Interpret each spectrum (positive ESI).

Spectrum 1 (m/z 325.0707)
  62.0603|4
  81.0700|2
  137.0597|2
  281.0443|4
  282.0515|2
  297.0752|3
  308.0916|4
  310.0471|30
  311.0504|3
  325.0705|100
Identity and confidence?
[M+H]+ of C18H12O6, probably Sterigmatocystin, COc1cc2c(c3oc4cccc(O)c4c(=O)c13)C1C=COC1O2. Observed at 5.6 min.
Chance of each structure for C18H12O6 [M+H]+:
  Sterigmatocystin, COc1cc2c(c3oc4cccc(O)c4c(=O)c13)C1C=COC1O2 0.71
  4-(furan-3-yl)-3,8-dihydroxy-1-methoxyxanthen-9-one, COc1cc(O)c(-c2ccoc2)c2oc3cccc(O)c3c(=O)c12 0.03
  something else 0.26
Peak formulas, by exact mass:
  281.0443 C16H9O5+ (C2H4O lost)
  297.0752 C17H13O5+ (CO lost)
  310.0471 C17H10O6+•
  325.0705 C18H13O6+ precursor

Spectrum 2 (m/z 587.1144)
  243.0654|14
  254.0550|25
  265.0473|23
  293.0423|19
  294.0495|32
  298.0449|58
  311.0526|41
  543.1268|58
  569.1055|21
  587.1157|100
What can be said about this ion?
Tentative composition C29H24NaO12+. This ion alone may not settle the call. Observed at 5.6 min.
Peak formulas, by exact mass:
  243.0654 C14H11O4+
  254.0550 C13H11NaO4+•
  265.0473 C14H10NaO4+
  293.0423 C15H10NaO5+
  294.0495 C15H11NaO5+•
  298.0449 C14H11NaO6+•
  311.0526 C15H12NaO6+
  543.1268 C28H24NaO10+ (CO2 lost)
  569.1055 C29H22NaO11+ (H2O lost)
  587.1157 C29H24NaO12+ precursor

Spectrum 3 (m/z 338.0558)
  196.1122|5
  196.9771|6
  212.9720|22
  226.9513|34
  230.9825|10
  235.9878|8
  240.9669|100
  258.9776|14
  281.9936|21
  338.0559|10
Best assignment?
Reads as inorganic or metal-containing ion. Observed at 5.6 min.

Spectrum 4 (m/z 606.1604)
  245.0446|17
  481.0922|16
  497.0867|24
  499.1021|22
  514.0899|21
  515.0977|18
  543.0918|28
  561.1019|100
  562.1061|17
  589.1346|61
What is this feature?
Tentative composition C31H28NO12+. Observed at 5.6 min.
Peak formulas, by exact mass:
  245.0446 C13H9O5+
  481.0922 C28H17O8+ (C3H11NO4 lost)
  497.0867 C28H17O9+ (C3H11NO3 lost)
  499.1021 C28H19O9+ (C3H9NO3 lost)
  514.0899 C28H18O10+•
  515.0977 C28H19O10+ (C3H9NO2 lost)
  543.0918 C29H19O11+ (C2H9NO lost)
  561.1019 C29H21O12+ (C2H7N lost)
  589.1346 C31H25O12+ (NH3 lost)

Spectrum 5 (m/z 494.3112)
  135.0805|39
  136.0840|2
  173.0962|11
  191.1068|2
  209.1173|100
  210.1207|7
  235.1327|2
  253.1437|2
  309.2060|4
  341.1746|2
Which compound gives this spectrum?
[M+NH4]+ of C27H40O7, probably CCCCOCCOCC(O)COc1ccc(C(C)(C)c2ccc(OCC(O)CO)cc2)cc1. Likely class: Benzene and substituted derivatives. Observed at 5.6 min.
Chance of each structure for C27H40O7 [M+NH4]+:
  CCCCOCCOCC(O)COc1ccc(C(C)(C)c2ccc(OCC(O)CO)cc2)cc1 0.78
  something else 0.22
Peak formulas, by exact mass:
  135.0805 C9H11O+
  173.0962 C12H13O+
  209.1173 C12H17O3+ from *C(C)(C)c1ccc(OCC(O)CO)cc1
  309.2060 C18H29O4+ (C9H15NO3 lost)

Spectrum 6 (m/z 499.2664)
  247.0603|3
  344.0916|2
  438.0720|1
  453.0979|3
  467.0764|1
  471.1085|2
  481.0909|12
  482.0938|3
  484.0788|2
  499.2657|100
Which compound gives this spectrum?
Tentative composition C27H40NaO7+. This scan alone may not settle the call. Observed at 5.7 min.

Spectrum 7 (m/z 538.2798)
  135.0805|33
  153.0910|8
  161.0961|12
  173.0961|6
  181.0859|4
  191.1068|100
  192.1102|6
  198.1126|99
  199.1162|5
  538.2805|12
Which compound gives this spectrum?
Formula candidates: C31H40NO7+ (88% of fragment height). Under C31H40NO7+: fragment formulas: 198.1126 C10H16NO3+, 191.1068 C12H15O2+, 181.0859 C10H13O3+, 173.0961 C12H13O+, 161.0961 C11H13O+, 153.0910 C9H13O2+, 135.0805 C9H11O+. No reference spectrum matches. Observed at 5.7 min.

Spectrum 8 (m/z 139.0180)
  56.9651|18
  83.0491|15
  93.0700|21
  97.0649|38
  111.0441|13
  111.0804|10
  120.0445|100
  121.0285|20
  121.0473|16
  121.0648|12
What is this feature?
Likely calcium adduct ion: CaC4H7N2O+. This scan alone may not settle the call. Observed at 5.7 min.

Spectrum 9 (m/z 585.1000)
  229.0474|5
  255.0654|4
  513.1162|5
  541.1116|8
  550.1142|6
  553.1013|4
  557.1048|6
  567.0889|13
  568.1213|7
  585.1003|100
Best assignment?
Ion C29H22NaO12+, likely [M+Na]+ of C29H22O12; structure open. Observed at 5.7 min.
Peak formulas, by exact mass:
  229.0474 C11H10NaO4+
  255.0654 C15H11O4+
  513.1162 C27H22NaO9+ (C2O3 lost)
  541.1116 C28H22NaO10+ (CO2 lost)
  557.1048 C28H22NaO11+ (CO lost)
  567.0889 C29H20NaO11+ (H2O lost)
  585.1003 C29H22NaO12+ precursor

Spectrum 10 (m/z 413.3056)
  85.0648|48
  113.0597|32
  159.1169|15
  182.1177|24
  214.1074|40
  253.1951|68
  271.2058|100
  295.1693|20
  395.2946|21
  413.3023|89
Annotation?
Losses from the precursor: H2O to 395.2946. Formula candidates: C27H41O3+ (79% of fragment height). Under C27H41O3+: assigned ions: 395.2946 C27H39O2+, 271.2058 C19H27O+, 253.1951 C19H25+, 159.1169 C12H15+, 113.0597 C6H9O2+, 85.0648 C5H9O+. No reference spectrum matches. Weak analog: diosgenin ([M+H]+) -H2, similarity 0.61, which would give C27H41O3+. Observed at 5.7 min.

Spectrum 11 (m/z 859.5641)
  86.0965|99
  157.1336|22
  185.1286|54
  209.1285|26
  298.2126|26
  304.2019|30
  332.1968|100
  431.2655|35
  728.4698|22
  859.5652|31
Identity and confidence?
Small ions: 157.1336 C8H17N2O+, 86.0965 C5H12N+. Formula: undetermined. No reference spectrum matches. Observed at 5.7 min.

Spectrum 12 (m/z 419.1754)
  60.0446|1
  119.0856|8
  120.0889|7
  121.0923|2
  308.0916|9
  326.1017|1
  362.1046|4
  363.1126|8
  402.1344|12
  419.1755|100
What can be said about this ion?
Losses from the precursor: C4H8 to 363.1126. Small ions: 119.0856 C9H11+, 60.0446 C2H6NO+. Formula: undetermined. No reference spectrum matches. Observed at 5.7 min.

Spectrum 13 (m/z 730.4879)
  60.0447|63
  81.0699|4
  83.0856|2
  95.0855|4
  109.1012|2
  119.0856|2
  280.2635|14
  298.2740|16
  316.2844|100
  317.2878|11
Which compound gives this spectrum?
Small ions: 60.0447 C2H6NO+. Formula candidates: C42H68NO9+ (88% of fragment height). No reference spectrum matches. Observed at 5.7 min.

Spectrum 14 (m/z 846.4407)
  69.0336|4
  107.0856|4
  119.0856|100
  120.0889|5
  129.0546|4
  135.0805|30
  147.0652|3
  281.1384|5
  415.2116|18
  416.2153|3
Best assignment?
Tentatively Dimethyldibenzylidene sorbitol, Cc1ccc(C2OC3COC(c4ccc(C)c(C)c4)OC3C(C(O)CO)O2)cc1C or a related isomer (C24H30O6, [2M+NH4]+). This ion alone may not settle the call. Observed at 5.8 min.
Peak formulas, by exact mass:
  69.0336 C4H5O+
  119.0856 C9H11+
  135.0805 C9H11O+
  281.1384 C15H21O5+
  415.2116 C24H31O6+

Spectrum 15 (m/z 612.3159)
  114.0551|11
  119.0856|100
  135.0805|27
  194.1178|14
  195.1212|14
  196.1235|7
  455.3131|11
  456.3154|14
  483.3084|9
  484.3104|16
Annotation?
Small ions: 135.0805 C9H11O+, 119.0856 C9H11+, 114.0551 C5H8NO2+. Formula: undetermined. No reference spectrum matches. Observed at 5.8 min.

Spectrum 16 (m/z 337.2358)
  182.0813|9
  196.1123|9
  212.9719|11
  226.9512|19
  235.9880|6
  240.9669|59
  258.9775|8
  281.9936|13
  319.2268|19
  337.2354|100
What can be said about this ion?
Tentative composition C18H34NaO4+. Observed at 5.8 min.

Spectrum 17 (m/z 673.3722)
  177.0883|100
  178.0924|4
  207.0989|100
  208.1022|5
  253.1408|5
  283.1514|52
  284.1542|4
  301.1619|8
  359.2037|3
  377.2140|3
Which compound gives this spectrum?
Formula candidates: C39H54NaO8+ (91% of fragment height). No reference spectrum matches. Observed at 5.8 min.

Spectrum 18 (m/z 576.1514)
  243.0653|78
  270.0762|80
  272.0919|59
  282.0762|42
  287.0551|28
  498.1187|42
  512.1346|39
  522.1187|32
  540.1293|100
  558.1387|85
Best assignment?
Ion C30H26NO11+, likely [M+H]+ of C30H25NO11; structure open. Observed at 5.8 min.
Peak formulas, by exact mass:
  243.0653 C14H11O4+
  270.0762 C15H12NO4+
  272.0919 C15H14NO4+
  282.0762 C16H12NO4+
  287.0551 C15H11O6+
  498.1187 C28H20NO8+ (C2H6O3 lost)
  512.1346 C29H22NO8+ (CH2O2 + H2O lost)
  522.1187 C30H20NO8+ (3 H2O lost)
  540.1293 C30H22NO9+ (2 H2O lost)
  558.1387 C30H24NO10+ (H2O lost)

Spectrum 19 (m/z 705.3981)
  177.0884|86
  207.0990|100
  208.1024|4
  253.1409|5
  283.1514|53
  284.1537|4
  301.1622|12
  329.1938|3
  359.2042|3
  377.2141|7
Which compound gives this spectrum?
Formula candidates: C40H58NaO9+ (87% of fragment height). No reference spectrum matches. Observed at 5.8 min.

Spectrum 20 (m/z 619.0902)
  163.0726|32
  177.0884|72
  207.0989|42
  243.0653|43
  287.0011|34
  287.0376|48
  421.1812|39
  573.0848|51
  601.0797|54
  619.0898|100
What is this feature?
Losses from the precursor: H2O to 601.0797, CH2O2 to 573.0848. Formula: undetermined. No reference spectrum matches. Observed at 5.8 min.

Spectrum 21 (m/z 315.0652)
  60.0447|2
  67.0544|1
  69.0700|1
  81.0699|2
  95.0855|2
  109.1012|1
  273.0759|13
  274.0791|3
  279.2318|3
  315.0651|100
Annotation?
Tentative composition C20H11O4+. This ion alone may not settle the call. Observed at 5.8 min.

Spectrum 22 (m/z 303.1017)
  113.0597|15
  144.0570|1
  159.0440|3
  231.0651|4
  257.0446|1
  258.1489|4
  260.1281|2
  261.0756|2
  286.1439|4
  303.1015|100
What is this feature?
Ion C20H15O3+, likely [M+H]+ of C20H14O3; structure open. Observed at 5.8 min.

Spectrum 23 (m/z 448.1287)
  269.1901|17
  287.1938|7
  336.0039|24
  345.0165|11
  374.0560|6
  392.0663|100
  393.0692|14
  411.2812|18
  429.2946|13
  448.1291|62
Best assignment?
Reads as metal adduct ion. Observed at 5.8 min.

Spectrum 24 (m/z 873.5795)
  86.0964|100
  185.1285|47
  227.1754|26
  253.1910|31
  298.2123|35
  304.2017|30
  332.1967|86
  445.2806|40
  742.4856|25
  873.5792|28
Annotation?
Small ions: 86.0964 C5H12N+. Formula: undetermined. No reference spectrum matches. Observed at 5.9 min.

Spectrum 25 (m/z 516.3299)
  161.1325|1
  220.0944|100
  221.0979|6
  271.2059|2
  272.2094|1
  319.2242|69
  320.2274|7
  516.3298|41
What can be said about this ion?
Ion C28H47NNaO6+, likely [M+Na]+ of C28H47NO6; structure open. Observed at 5.9 min.
Peak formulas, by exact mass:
  220.0944 C10H15NNaO3+
  319.2242 C18H32NaO3+ (C10H15NO3 lost)
  516.3298 C28H47NNaO6+ precursor

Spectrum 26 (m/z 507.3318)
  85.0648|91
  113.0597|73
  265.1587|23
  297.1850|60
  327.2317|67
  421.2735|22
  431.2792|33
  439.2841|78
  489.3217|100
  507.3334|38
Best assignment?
Ion C29H47O7+, likely [M+H]+ of C29H46O7; structure open. Observed at 5.9 min.
Peak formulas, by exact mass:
  85.0648 C5H9O+
  113.0597 C6H9O2+
  265.1587 C19H21O+
  327.2317 C22H31O2+ (C7H16O5 lost)
  421.2735 C28H37O3+ (CH10O4 lost)
  431.2792 C26H39O5+ (C3H8O2 lost)
  439.2841 C28H39O4+ (CH8O3 lost)
  489.3217 C29H45O6+ (H2O lost)
  507.3334 C29H47O7+ precursor

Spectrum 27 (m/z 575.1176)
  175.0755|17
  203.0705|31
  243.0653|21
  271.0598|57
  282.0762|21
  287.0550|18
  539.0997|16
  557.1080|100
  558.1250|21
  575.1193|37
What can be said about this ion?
Ion C30H23O12+, likely [M+H]+ of C30H22O12; structure open. Observed at 5.9 min.
Peak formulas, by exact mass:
  175.0755 C11H11O2+
  203.0705 C12H11O3+
  243.0653 C14H11O4+
  271.0598 C15H11O5+
  287.0550 C15H11O6+
  557.1080 C30H21O11+ (H2O lost)
  575.1193 C30H23O12+ precursor

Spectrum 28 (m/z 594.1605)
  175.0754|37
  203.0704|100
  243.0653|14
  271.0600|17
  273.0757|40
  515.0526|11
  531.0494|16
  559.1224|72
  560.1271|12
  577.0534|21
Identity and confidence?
Tentative composition C30H28NO12+. Observed at 5.9 min.
Peak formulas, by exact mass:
  175.0754 C11H11O2+
  203.0704 C12H11O3+
  243.0653 C14H11O4+
  271.0600 C15H11O5+
  273.0757 C15H13O5+
  559.1224 C30H23O11+ (H2O + NH3 lost)

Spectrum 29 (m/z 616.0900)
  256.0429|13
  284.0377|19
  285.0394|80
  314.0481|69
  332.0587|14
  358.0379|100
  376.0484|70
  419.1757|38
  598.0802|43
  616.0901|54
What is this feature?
Losses from the precursor: H2O to 598.0802. Formula candidates: C28H25BrF2N3O6+ (97% of fragment height); C25H21F3NO14+ (90% of fragment height); C28H20F2NO13+ (90% of fragment height). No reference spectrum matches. Observed at 5.9 min.

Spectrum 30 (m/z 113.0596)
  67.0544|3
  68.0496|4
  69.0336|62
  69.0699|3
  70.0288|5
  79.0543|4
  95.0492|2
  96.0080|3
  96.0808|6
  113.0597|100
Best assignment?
[M+H-H2O]+ of C6H10O3; best candidate, uncertain: (Hydroxyethyl)methacrylate, C=C(C)C(=O)OCCO. Observed at 5.9 min.
Chance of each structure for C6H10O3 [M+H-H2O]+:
  (Hydroxyethyl)methacrylate, C=C(C)C(=O)OCCO 0.67
  something else 0.33
Peak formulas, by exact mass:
  67.0544 C5H7+ (CH2O2 lost)
  69.0336 C4H5O+ (C2H4O lost)
  69.0699 C5H9+ (CO2 lost)
  113.0597 C6H9O2+ precursor

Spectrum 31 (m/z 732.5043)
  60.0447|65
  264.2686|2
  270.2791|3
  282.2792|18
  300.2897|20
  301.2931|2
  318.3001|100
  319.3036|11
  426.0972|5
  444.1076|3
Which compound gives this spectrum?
Formula candidates: C42H70NO9+ (80% of fragment height). If right, neutral C42H69NO9, [M+H]+. Under C42H70NO9+: peaks explained: 318.3001 C18H40NO3+, 300.2897 C18H38NO2+, 282.2792 C18H36NO+, 60.0447 C2H6NO+. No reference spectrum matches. Observed at 5.9 min.

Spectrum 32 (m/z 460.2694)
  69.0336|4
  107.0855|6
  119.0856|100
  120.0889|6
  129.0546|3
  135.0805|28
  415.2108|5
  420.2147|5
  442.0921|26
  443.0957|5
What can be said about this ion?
Tentative composition C26H38NO6+. This scan alone may not settle the call. Observed at 6.0 min.
Peak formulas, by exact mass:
  69.0336 C4H5O+
  107.0855 C8H11+
  119.0856 C9H11+
  135.0805 C9H11O+
  415.2108 C24H31O6+ (C2H7N lost)

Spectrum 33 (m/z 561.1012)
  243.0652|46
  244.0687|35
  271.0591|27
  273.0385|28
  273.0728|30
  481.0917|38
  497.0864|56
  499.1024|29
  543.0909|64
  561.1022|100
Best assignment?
Ion C29H21O12+, likely [M+H]+ of C29H20O12; structure open. This scan alone may not settle the call. Observed at 6.0 min.
Chance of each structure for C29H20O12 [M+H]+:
  Alternarlactone B, COc1cc(O)c2c(c1)C1=CC(=O)C3(O)Oc4c(O)cc5oc(=O)c6c(O)cc(OC)cc6c5c4C3C1(C)OC2=O 0.09
  Verrulactone E, COc1cc(O)c2c(c1)C1=CC(=O)C3(O)c4c(OC)cc(O)c5c(=O)oc6cc(O)c(O)c(c6c45)C3C1(C)OC2=O 0.07
  something else 0.84
Peak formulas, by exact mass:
  243.0652 C14H11O4+
  481.0917 C28H17O8+ (CH4O4 lost)
  497.0864 C28H17O9+ (CH2O2 + H2O lost)
  499.1024 C28H19O9+ (CH2O3 lost)
  543.0909 C29H19O11+ (H2O lost)
  561.1022 C29H21O12+ precursor

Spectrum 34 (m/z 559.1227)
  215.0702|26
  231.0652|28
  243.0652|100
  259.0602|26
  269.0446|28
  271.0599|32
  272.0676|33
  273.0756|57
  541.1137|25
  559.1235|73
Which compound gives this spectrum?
Ion C30H23O11+, likely [M+H]+ of C30H22O11; structure open. Observed at 6.0 min.
Peak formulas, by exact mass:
  215.0702 C13H11O3+
  231.0652 C13H11O4+
  243.0652 C14H11O4+
  259.0602 C14H11O5+
  269.0446 C15H9O5+
  271.0599 C15H11O5+
  272.0676 C15H12O5+•
  273.0756 C15H13O5+
  541.1137 C30H21O10+ (H2O lost)
  559.1235 C30H23O11+ precursor

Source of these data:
Organism or sample type: Alternaria
MS platform: Q Exactive
Preparation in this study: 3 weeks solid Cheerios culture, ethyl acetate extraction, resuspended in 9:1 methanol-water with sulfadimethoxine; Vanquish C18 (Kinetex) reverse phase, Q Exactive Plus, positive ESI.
Material: fungal culture extract
Extract: ethyl acetate
Method: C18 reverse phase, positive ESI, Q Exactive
Time: 3 weeks
Project: Chemical and Genetic Fungal Diversity
